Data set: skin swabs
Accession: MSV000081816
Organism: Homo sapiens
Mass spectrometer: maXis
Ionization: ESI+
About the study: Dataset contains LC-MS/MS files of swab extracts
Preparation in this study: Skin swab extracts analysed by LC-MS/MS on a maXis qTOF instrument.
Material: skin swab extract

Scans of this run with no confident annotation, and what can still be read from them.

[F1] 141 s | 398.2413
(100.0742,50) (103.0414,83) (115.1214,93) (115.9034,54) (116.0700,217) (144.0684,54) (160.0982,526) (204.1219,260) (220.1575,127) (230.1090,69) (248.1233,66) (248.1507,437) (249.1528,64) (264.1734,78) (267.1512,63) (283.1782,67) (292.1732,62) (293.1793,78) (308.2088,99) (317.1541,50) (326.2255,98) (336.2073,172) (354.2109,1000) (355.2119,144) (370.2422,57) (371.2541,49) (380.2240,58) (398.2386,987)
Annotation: C17H36NO9+; most likely C17H35NO9 as [M+H]+. No structure assigned. A better scan would help confirm this.
Assigned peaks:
  100.0742 = C5H10NO+
  116.0700 = C5H10NO2+
  160.0982 = C7H14NO3+
  204.1219 = C9H18NO4+
  248.1507 = C11H22NO5+
  292.1732 = C13H26NO6+
  308.2088 = C14H30NO6+ (C3H6O3 lost)
  354.2109 = C15H32NO8+ (C2H4O lost)
  370.2422 = C16H36NO8+ (CO lost)
  380.2240 = C17H34NO8+ (H2O lost)
  398.2386 = C17H36NO9+ precursor

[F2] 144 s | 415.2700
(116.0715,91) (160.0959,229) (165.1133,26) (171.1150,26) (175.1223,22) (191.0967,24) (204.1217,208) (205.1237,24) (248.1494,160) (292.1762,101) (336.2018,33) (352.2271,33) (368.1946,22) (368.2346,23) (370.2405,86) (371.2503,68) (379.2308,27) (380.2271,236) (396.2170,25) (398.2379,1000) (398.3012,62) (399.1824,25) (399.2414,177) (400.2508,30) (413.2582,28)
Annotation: Best ion formula, uncertain: C17H39N2O9+.
Assigned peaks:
  116.0715 = C5H10NO2+
  160.0959 = C7H14NO3+
  204.1217 = C9H18NO4+
  370.2405 = C16H36NO8+ (CH3NO lost)
  380.2271 = C17H34NO8+ (H2O + NH3 lost)
  398.2379 = C17H36NO9+ (NH3 lost)
Chance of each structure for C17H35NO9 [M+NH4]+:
  O=CNCCOCCOCCOCCOCCOCCOCCOCCO (in silico), p=0.06
  O=CN(CCOCCOCCOCCO)CCOCCOCCOCCO (in silico), p=0.06
  none of these, p=0.88

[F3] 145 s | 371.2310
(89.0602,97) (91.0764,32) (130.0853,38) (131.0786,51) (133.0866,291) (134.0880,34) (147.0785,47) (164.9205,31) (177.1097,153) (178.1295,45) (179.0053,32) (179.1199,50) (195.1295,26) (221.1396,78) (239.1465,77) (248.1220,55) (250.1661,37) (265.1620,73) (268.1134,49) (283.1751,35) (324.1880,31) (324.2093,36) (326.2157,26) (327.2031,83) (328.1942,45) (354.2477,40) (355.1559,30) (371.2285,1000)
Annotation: The ion is C16H35O9+. A better scan would help confirm this.
Assigned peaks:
  89.0602 = C4H9O2+
  91.0764 = C4H11O2+
  133.0866 = C6H13O3+
  147.0785 = C10H11O+
  221.1396 = C10H21O5+
  239.1465 = C10H23O6+
  265.1620 = C12H25O6+
  283.1751 = C12H27O7+ (C4H8O2 lost)
  327.2031 = C14H31O8+ (C2H4O lost)
  371.2285 = C16H35O9+ precursor

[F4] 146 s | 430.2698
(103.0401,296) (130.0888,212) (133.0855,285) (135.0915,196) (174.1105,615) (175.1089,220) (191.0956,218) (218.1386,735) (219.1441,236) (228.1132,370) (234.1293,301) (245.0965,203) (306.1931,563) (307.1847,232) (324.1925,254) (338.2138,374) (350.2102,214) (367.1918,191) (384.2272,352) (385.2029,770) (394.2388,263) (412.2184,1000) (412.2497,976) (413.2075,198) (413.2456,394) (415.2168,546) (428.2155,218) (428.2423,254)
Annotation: Precursor loses NH3 to 413.2456, C2H6O to 384.2272.

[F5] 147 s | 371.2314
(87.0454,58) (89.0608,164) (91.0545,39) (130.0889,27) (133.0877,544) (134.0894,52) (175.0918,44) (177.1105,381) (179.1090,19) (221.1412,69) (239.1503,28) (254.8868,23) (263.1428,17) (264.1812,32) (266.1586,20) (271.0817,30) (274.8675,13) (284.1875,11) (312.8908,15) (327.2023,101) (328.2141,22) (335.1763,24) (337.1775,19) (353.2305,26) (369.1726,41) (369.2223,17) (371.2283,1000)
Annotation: [M+H]+ of C16H34O9, probably Octaethylene glycol, OCCOCCOCCOCCOCCOCCOCCOCCO. Likely class: Organooxygen compounds.
Assigned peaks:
  87.0454 = C4H7O2+
  89.0608 = C4H9O2+ from *CCOCCO
  91.0545 = C7H7+
  133.0877 = C6H13O3+ from *CCOCCOCCO
  177.1105 = C8H17O4+ from *CCOCCOCCOCCO
  239.1503 = C10H23O6+ from *OCCOCCOCCOCCOCCO
  327.2023 = C14H31O8+ (C2H4O lost)
Chance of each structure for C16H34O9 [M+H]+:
  Octaethylene glycol, OCCOCCOCCOCCOCCOCCOCCOCCO, p=0.82
  none of these, p=0.18

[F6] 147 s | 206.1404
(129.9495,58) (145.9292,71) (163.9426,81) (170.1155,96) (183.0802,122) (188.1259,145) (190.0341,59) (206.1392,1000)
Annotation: The ion is C9H20NO4+. A better scan would help confirm this.

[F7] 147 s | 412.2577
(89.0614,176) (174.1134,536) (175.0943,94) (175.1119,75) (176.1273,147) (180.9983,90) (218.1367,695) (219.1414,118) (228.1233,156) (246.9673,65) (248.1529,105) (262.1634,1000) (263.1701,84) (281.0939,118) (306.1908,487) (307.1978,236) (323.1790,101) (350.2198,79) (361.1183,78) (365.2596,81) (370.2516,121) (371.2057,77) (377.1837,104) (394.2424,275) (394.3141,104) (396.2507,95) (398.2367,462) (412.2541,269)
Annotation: Best ion formula, uncertain: C18H38NO9+. This ion alone may not settle the call.
Assigned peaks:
  89.0614 = C4H9O2+
  174.1134 = C8H16NO3+
  175.0943 = C8H15O4+
  175.1119 = C12H15O+
  176.1273 = C8H18NO3+
  180.9983 = C4H5O8+
  218.1367 = C10H20NO4+
  262.1634 = C12H24NO5+
  306.1908 = C14H28NO6+
  350.2198 = C16H32NO7+ (C2H6O2 lost)
  394.2424 = C18H36NO8+ (H2O lost)
  398.2367 = C17H36NO9+ (CH2 lost)
  412.2541 = C18H38NO9+ precursor

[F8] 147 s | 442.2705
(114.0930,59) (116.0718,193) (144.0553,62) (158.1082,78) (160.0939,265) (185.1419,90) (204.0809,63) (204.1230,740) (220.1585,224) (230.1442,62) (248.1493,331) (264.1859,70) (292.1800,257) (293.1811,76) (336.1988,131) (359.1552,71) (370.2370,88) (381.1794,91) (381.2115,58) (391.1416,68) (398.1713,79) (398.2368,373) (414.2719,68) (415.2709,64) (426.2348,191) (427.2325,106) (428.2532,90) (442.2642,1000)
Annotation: By mass alone: 116.0718 C5H10NO2+, 114.0930 C6H12NO+.

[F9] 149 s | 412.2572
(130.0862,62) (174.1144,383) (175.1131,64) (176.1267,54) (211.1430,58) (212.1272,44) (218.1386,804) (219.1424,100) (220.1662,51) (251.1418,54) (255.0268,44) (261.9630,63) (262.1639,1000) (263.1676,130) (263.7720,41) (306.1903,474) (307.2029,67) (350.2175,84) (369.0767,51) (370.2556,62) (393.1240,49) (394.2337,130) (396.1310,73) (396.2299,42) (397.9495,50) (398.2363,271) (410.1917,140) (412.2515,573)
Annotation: Best ion formula, uncertain: C18H38NO9+. This ion alone may not settle the call.
Assigned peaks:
  130.0862 = C6H12NO2+
  175.1131 = C12H15O+
  176.1267 = C8H18NO3+
  212.1272 = C11H18NO3+
  218.1386 = C10H20NO4+
  262.1639 = C12H24NO5+
  306.1903 = C14H28NO6+
  350.2175 = C16H32NO7+ (C2H6O2 lost)
  398.2363 = C17H36NO9+ (CH2 lost)
  412.2515 = C18H38NO9+ precursor

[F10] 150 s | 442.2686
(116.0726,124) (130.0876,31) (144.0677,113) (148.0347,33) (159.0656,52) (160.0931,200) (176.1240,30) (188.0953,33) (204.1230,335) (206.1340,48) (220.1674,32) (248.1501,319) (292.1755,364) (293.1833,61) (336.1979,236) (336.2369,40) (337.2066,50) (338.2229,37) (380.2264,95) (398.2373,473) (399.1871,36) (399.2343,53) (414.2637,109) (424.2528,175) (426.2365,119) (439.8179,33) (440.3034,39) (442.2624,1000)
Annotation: Best ion formula, uncertain: C19H40NO10+. A better scan would help confirm this.
Assigned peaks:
  130.0876 = C6H12NO2+
  159.0656 = C7H11O4+
  204.1230 = C9H18NO4+
  220.1674 = C14H22NO+
  248.1501 = C11H22NO5+
  292.1755 = C13H26NO6+
  336.1979 = C15H30NO7+
  336.2369 = C16H34NO6+
  380.2264 = C17H34NO8+ (C2H6O2 lost)
  398.2373 = C17H36NO9+ (C2H4O lost)
  424.2528 = C19H38NO9+ (H2O lost)
  426.2365 = C18H36NO10+ (CH4 lost)
  442.2624 = C19H40NO10+ precursor
Chance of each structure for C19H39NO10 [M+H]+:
  O=CN(CCOCCOCCOCCO)CCOCCOCCOCCOCCO (in silico), p=0.12
  none of these, p=0.88

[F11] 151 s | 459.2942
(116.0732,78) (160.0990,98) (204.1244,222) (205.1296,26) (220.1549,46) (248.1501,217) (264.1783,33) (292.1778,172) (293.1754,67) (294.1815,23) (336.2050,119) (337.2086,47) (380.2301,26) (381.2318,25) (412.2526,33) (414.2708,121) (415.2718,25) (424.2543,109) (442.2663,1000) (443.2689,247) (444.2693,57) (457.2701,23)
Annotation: Precursor loses NH3 to 442.2663, H2O + NH3 to 424.2543, CH3NO to 414.2708. Tentative formulas, best first: C25H39N4O4+ 0.29.

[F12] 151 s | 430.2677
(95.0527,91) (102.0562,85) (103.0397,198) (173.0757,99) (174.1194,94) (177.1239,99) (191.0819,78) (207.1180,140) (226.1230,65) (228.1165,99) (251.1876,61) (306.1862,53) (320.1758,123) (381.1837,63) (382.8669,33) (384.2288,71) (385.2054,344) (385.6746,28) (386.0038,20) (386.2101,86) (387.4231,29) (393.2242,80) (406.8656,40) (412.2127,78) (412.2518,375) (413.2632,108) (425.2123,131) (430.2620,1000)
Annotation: Precursor loses C2H6O to 384.2288. By mass alone: 102.0562 C4H8NO2+.

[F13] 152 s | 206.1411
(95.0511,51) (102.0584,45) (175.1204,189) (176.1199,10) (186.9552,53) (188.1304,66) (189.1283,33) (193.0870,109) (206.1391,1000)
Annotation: The ion is C9H20NO4+. A better scan would help confirm this.

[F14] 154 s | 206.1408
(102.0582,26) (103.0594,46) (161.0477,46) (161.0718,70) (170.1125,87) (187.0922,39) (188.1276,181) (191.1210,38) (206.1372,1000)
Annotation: The ion is C9H20NO4+. A better scan would help confirm this.

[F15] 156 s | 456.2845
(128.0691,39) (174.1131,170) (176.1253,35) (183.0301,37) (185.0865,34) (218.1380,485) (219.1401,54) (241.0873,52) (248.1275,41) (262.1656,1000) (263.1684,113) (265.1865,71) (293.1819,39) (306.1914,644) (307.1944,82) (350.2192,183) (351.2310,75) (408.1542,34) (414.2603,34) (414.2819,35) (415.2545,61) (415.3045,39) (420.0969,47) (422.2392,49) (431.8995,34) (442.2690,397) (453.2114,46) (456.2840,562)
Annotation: Best ion formula, uncertain: C20H42NO10+. This ion alone may not settle the call.
Assigned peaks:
  174.1131 = C8H16NO3+
  218.1380 = C10H20NO4+
  241.0873 = C15H13O3+
  248.1275 = C14H18NO3+
  262.1656 = C12H24NO5+
  306.1914 = C14H28NO6+
  350.2192 = C16H32NO7+
  415.2545 = C18H39O10+ (C2H3N lost)
  422.2392 = C19H36NO9+ (CH6O lost)
  442.2690 = C19H40NO10+ (CH2 lost)
  456.2840 = C20H42NO10+ precursor
